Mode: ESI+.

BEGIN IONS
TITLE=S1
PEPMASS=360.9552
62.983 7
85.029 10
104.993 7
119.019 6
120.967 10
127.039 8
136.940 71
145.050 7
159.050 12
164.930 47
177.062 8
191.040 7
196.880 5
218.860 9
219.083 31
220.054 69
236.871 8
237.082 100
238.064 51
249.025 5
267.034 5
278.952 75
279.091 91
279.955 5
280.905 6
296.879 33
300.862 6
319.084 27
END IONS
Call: By mass alone: 145.050 C6H9O4+, 127.039 C6H7O3+. CE 27.5.

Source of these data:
Organism listed for the study: Scutellaria barbata
Acquired on: Q Exactive
Title: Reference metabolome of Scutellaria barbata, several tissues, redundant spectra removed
